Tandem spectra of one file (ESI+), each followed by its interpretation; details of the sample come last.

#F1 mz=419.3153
m=389.3229 h=16
m=262.0759 h=23
m=150.0265 h=18
m=149.0237 h=100 "C8H5O3+"
m=89.0587 h=5
m=85.1001 h=4
m=71.0854 h=88 "C5H11+"
m=57.0688 h=18 "C4H9+"
Interpretation: Tentatively Diisononyl phthalate, CC(C)CCCCCCOC(=O)c1ccccc1C(=O)OCCCCCCC(C)C or a related isomer (C26H42O4, [M+H]+). This scan alone may not settle the call. Elutes at 781 s.
Chance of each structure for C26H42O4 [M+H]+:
Diisononyl phthalate, CC(C)CCCCCCOC(=O)c1ccccc1C(=O)OCCCCCCC(C)C, p=0.34
Bis(3,5,5-trimethylhexyl) phthalate, CC(CCOC(=O)c1ccccc1C(=O)OCCC(C)CC(C)(C)C)CC(C)(C)C, p=0.08
CC(C)CCCCCCCOC(=O)c1ccccc1C(=O)OCCCCCC(C)C, p=0.06
Dinonyl phthalate, CCCCCCCCCOC(=O)c1ccccc1C(=O)OCCCCCCCCC, p=0.03
bis(2,6-dimethylheptyl) benzene-1,2-dicarboxylate, CC(C)CCCC(C)COC(=O)c1ccccc1C(=O)OCC(C)CCCC(C)C, p=0.03
other, p=0.46

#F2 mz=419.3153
m=240.1379 h=10
m=186.0477 h=23
m=171.0255 h=27
m=150.0264 h=4
m=149.0224 h=100 "C8H5O3+"
m=119.9657 h=6
m=93.0311 h=26
m=91.0538 h=11 "C7H7+"
m=71.0834 h=23
m=57.0694 h=98 "C4H9+"
Interpretation: Tentatively Diisononyl phthalate, CC(C)CCCCCCOC(=O)c1ccccc1C(=O)OCCCCCCC(C)C or a related isomer (C26H42O4, [M+H]+). This scan alone may not settle the call. Elutes at 781 s.
Chance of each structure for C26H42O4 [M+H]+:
Diisononyl phthalate, CC(C)CCCCCCOC(=O)c1ccccc1C(=O)OCCCCCCC(C)C, p=0.34
Bis(3,5,5-trimethylhexyl) phthalate, CC(CCOC(=O)c1ccccc1C(=O)OCCC(C)CC(C)(C)C)CC(C)(C)C, p=0.08
CC(C)CCCCCCCOC(=O)c1ccccc1C(=O)OCCCCCC(C)C, p=0.06
Dinonyl phthalate, CCCCCCCCCOC(=O)c1ccccc1C(=O)OCCCCCCCCC, p=0.03
bis(2,6-dimethylheptyl) benzene-1,2-dicarboxylate, CC(C)CCCC(C)COC(=O)c1ccccc1C(=O)OCC(C)CCCC(C)C, p=0.03
other, p=0.46

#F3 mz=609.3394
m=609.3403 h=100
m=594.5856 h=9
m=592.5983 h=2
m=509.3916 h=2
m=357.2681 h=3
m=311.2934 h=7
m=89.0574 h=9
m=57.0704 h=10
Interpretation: Tentative composition C34H50NaO8+. This scan alone may not settle the call. Elutes at 783 s.

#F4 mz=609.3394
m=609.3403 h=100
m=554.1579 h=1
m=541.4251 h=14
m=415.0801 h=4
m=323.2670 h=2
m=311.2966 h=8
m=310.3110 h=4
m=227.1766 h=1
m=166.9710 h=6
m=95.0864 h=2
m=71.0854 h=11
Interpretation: Tentative composition C34H50NaO8+. This scan alone may not settle the call. Elutes at 783 s.

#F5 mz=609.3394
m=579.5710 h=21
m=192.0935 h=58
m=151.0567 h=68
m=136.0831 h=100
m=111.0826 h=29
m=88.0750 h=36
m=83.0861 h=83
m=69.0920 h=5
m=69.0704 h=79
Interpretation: Tentative composition C34H50NaO8+. This scan alone may not settle the call. Elutes at 783 s.

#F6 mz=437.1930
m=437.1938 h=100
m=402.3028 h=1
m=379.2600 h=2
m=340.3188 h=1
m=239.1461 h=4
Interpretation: Tentative composition C24H30NaO6+. This scan alone may not settle the call. Elutes at 783 s.

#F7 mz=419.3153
m=184.0336 h=11
m=149.0228 h=100 "C8H5O3+"
m=134.0708 h=12
m=121.0293 h=54 "C7H5O2+"
m=112.0980 h=20
m=93.0334 h=42 "C6H5O+"
m=73.0278 h=26 "C3H5O2+"
m=71.0868 h=38
m=57.0704 h=34 "C4H9+"
Interpretation: Tentatively Diisononyl phthalate, CC(C)CCCCCCOC(=O)c1ccccc1C(=O)OCCCCCCC(C)C or a related isomer (C26H42O4, [M+H]+). Elutes at 784 s.
Chance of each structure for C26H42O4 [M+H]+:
Diisononyl phthalate, CC(C)CCCCCCOC(=O)c1ccccc1C(=O)OCCCCCCC(C)C, p=0.58
CC(C)CCCCCCCOC(=O)c1ccccc1C(=O)OCCCCCC(C)C, p=0.06
Dinonyl phthalate, CCCCCCCCCOC(=O)c1ccccc1C(=O)OCCCCCCCCC, p=0.05
Bis(3,5,5-trimethylhexyl) phthalate, CC(CCOC(=O)c1ccccc1C(=O)OCCC(C)CC(C)(C)C)CC(C)(C)C, p=0.05
CC(C)CCCCCCCCOC(=O)c1ccccc1C(=O)OCCCCC(C)C, p=0.04
other, p=0.22

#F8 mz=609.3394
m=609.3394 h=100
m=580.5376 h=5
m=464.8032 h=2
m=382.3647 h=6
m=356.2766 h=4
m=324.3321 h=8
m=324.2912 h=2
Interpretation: Tentative composition C34H50NaO8+. This scan alone may not settle the call. Elutes at 785 s.

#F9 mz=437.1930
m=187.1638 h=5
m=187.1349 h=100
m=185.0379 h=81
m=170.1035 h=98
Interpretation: Tentative composition C24H30NaO6+. This scan alone may not settle the call. Some main peaks are unassigned, so the spectrum may be mixed. Elutes at 786 s.

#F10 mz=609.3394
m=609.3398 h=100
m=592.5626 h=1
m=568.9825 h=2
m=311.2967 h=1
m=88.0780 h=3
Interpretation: Tentative composition C34H50NaO8+. This scan alone may not settle the call. Elutes at 787 s.

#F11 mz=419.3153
m=379.3286 h=7
m=374.3008 h=9
m=150.1285 h=5
m=150.0260 h=12
m=149.0625 h=9
m=149.0235 h=91 "C8H5O3+"
m=127.1463 h=21
m=85.1007 h=100 "C6H13+"
m=72.0871 h=27
m=71.0842 h=46
m=57.0688 h=51
Interpretation: Tentatively Diisononyl phthalate, CC(C)CCCCCCOC(=O)c1ccccc1C(=O)OCCCCCCC(C)C or a related isomer (C26H42O4, [M+H]+). Likely class: Benzene and substituted derivatives. This scan alone may not settle the call. Elutes at 791 s.
Chance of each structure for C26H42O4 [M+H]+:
Diisononyl phthalate, CC(C)CCCCCCOC(=O)c1ccccc1C(=O)OCCCCCCC(C)C, p=0.52
2-O-pentadecyl 1-O-propyl benzene-1,2-dicarboxylate, CCCCCCCCCCCCCCCOC(=O)c1ccccc1C(=O)OCCC, p=0.07
Bis(3,5,5-trimethylhexyl) phthalate, CC(CCOC(=O)c1ccccc1C(=O)OCCC(C)CC(C)(C)C)CC(C)(C)C, p=0.04
Dinonyl phthalate, CCCCCCCCCOC(=O)c1ccccc1C(=O)OCCCCCCCCC, p=0.03
other, p=0.34

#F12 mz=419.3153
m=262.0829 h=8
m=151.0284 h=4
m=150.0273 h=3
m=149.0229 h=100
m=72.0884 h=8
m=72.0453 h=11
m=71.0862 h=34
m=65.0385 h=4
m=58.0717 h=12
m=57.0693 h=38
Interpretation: Low-mass fragments fit 71.0862 C5H11+, 57.0693 C4H9+. Elutes at 791 s.

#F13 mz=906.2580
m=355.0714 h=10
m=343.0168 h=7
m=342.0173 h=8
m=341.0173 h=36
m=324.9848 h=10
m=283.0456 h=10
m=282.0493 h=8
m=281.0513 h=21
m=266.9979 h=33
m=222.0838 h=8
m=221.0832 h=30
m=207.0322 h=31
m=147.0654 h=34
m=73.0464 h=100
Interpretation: Reads as siloxane background ion. Elutes at 793 s.

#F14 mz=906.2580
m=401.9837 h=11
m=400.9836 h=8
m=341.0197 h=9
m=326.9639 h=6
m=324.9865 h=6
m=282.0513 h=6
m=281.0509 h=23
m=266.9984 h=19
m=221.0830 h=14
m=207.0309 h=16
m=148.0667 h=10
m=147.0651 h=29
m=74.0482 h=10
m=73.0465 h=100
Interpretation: Reads as siloxane background ion. Elutes at 794 s.

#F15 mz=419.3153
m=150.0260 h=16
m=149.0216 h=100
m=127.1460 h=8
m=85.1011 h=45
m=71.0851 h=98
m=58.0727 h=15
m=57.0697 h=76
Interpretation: Low-mass fragments fit 85.1011 C6H13+, 71.0851 C5H11+, 57.0697 C4H9+. Elutes at 795 s.

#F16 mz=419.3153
m=374.3015 h=6
m=150.0286 h=30
m=149.0220 h=100
m=121.0995 h=17
m=85.1003 h=71 "C6H13+"
m=72.0884 h=12
m=71.0856 h=54 "C5H11+"
m=57.0701 h=45 "C4H9+"
Interpretation: Ion C26H43O4+, likely [M+H]+ of C26H42O4; structure open. This scan alone may not settle the call. Elutes at 796 s.
Chance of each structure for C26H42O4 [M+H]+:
Diisononyl phthalate, CC(C)CCCCCCOC(=O)c1ccccc1C(=O)OCCCCCCC(C)C, p=0.14
Octyl decyl phthalate, CCCCCCCCCCOC(=O)c1ccccc1C(=O)OCCCCCCCC, p=0.06
CC(C)CCCCCCCCOC(=O)c1ccccc1C(=O)OCCCCC(C)C, p=0.04
Dinonyl phthalate, CCCCCCCCCOC(=O)c1ccccc1C(=O)OCCCCCCCCC, p=0.04
other, p=0.72

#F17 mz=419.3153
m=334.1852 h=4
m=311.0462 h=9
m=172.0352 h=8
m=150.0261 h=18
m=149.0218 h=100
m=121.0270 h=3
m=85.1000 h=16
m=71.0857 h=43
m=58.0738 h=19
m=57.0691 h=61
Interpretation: Composition C26H43O4+; not identified further. This scan alone may not settle the call. Elutes at 796 s.

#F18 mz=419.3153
m=185.0397 h=35
m=149.0235 h=100 "C8H5O3+"
m=121.1186 h=11
m=121.0259 h=7
m=93.0343 h=22 "C6H5O+"
m=57.0693 h=64 "C4H9+"
Interpretation: Tentatively Diisononyl phthalate, CC(C)CCCCCCOC(=O)c1ccccc1C(=O)OCCCCCCC(C)C or a related isomer (C26H42O4, [M+H]+). Elutes at 796 s.
Chance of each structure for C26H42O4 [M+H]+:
Diisononyl phthalate, CC(C)CCCCCCOC(=O)c1ccccc1C(=O)OCCCCCCC(C)C, p=0.57
CC(C)CCCCCCCOC(=O)c1ccccc1C(=O)OCCCCCC(C)C, p=0.06
Dinonyl phthalate, CCCCCCCCCOC(=O)c1ccccc1C(=O)OCCCCCCCCC, p=0.05
Bis(3,5,5-trimethylhexyl) phthalate, CC(CCOC(=O)c1ccccc1C(=O)OCCC(C)CC(C)(C)C)CC(C)(C)C, p=0.05
CC(C)CCCCCCCCOC(=O)c1ccccc1C(=O)OCCCCC(C)C, p=0.04
other, p=0.23

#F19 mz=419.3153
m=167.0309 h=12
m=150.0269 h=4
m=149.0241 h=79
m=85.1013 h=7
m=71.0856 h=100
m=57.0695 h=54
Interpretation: Formula candidates: C26H43O4+ (score 0.87, explains 81%). The first would be C26H42O4 as [M+H]+. If C26H43O4+: fragments: 149.0241 C8H5O3+, 85.1013 C6H13+, 71.0856 C5H11+, 57.0695 C4H9+. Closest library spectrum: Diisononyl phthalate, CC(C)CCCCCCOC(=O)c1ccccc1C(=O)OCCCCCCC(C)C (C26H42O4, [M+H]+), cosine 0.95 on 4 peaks; too weak to name it. Elutes at 797 s.

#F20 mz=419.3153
m=322.1808 h=8
m=262.0789 h=12
m=213.0707 h=10
m=169.0460 h=17
m=150.0268 h=22
m=149.0233 h=76 "C8H5O3+"
m=121.0261 h=13
m=93.0346 h=19
m=72.0904 h=5
m=71.0864 h=86 "C5H11+"
m=66.0430 h=20
m=65.0383 h=30 "C5H5+"
m=58.0672 h=19
m=57.0693 h=100 "C4H9+"
Interpretation: Composition C26H43O4+; not identified further. Likely class: Benzene and substituted derivatives. This scan alone may not settle the call. Elutes at 797 s.
Chance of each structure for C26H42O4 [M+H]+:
Diisononyl phthalate, CC(C)CCCCCCOC(=O)c1ccccc1C(=O)OCCCCCCC(C)C, p=0.23
Octyl decyl phthalate, CCCCCCCCCCOC(=O)c1ccccc1C(=O)OCCCCCCCC, p=0.07
Dinonyl phthalate, CCCCCCCCCOC(=O)c1ccccc1C(=O)OCCCCCCCCC, p=0.07
other, p=0.63

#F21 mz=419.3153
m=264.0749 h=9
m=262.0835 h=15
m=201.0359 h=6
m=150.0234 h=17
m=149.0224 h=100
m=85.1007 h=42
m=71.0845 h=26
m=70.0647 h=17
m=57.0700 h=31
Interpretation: Low-mass fragments fit 85.1007 C6H13+, 70.0647 C4H8N+, 57.0700 C4H9+. Possible markers: 70.0647 (proline immonium). Elutes at 798 s.

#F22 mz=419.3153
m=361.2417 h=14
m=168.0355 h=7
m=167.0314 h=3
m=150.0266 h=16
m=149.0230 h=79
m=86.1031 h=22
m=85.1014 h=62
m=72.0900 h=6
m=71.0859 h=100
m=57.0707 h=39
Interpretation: Formula candidates: C26H43O4+ (score 0.82, explains 62%). The first would be C26H42O4 as [M+H]+. If C26H43O4+: main product ions: 149.0230 C8H5O3+, 85.1014 C6H13+, 71.0859 C5H11+, 57.0707 C4H9+. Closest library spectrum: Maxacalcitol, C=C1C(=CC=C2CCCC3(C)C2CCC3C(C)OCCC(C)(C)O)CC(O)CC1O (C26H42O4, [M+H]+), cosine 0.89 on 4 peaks; too weak to name it. Elutes at 799 s.

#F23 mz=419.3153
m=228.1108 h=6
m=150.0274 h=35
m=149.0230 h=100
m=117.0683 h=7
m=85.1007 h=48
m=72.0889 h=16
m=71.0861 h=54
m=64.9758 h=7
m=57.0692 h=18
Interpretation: Formula candidates: C26H43O4+ (score 0.76, explains 62%). The first would be C26H42O4 as [M+H]+. If C26H43O4+: fragments: 149.0230 C8H5O3+, 85.1007 C6H13+, 71.0861 C5H11+, 57.0692 C4H9+. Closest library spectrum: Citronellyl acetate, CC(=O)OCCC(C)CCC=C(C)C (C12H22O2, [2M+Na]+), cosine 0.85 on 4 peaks; too weak to name it. Elutes at 800 s.

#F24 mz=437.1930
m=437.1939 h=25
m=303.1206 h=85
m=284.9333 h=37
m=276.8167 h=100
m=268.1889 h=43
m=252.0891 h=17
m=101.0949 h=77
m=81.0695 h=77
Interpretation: Tentative composition C24H30NaO6+. This scan alone may not settle the call. Elutes at 801 s.

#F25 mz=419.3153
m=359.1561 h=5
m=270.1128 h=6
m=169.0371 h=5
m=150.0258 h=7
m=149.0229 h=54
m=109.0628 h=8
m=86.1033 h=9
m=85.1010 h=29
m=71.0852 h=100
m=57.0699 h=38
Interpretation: Formula candidates: C26H43O4+ (score 0.75, explains 59%). The first would be C26H42O4 as [M+H]+. If C26H43O4+: peaks explained: 149.0229 C8H5O3+, 85.1010 C6H13+, 71.0852 C5H11+, 57.0699 C4H9+. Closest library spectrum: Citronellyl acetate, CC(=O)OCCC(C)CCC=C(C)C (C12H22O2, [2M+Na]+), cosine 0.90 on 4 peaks; too weak to name it. Elutes at 802 s.

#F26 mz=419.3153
m=337.2096 h=4
m=263.0796 h=3
m=262.1682 h=8
m=262.0791 h=9
m=150.0272 h=9
m=149.0223 h=100 "C8H5O3+"
m=85.1004 h=41 "C6H13+"
m=73.0629 h=10
m=72.0888 h=6
m=71.0855 h=36 "C5H11+"
m=57.0704 h=31 "C4H9+"
Interpretation: Ion C26H43O4+, likely [M+H]+ of C26H42O4; structure open. This scan alone may not settle the call. Elutes at 805 s.
Chance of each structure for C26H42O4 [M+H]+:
Octyl decyl phthalate, CCCCCCCCCCOC(=O)c1ccccc1C(=O)OCCCCCCCC, p=0.08
Dinonyl phthalate, CCCCCCCCCOC(=O)c1ccccc1C(=O)OCCCCCCCCC, p=0.05
Diisononyl phthalate, CC(C)CCCCCCOC(=O)c1ccccc1C(=O)OCCCCCCC(C)C, p=0.05
other, p=0.82

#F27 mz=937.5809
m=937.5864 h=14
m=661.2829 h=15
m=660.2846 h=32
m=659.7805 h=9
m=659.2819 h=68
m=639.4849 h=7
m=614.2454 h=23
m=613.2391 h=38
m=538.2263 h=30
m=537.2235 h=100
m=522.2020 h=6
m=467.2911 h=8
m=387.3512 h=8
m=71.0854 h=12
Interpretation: Low-mass fragments fit 71.0854 C5H11+. Elutes at 805 s.

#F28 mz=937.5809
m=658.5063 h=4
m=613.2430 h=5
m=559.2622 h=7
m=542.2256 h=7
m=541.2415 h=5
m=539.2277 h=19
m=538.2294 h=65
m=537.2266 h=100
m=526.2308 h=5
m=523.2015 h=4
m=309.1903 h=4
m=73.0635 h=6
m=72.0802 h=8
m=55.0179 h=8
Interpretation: Low-mass fragments fit 72.0802 C4H10N+, 55.0179 C3H3O+. Elutes at 805 s.

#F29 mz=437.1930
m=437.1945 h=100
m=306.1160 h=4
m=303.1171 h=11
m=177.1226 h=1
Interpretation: Tentative composition C24H30NaO6+. This scan alone may not settle the call. Elutes at 805 s.

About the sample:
Source: Tunicata
Mass spectrometer: 6545 Q-TOF LC/MS
Preparation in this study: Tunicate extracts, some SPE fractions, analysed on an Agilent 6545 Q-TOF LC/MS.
Method: Agilent 6545 Q-TOF LC/MS
Material: tunicate
Title: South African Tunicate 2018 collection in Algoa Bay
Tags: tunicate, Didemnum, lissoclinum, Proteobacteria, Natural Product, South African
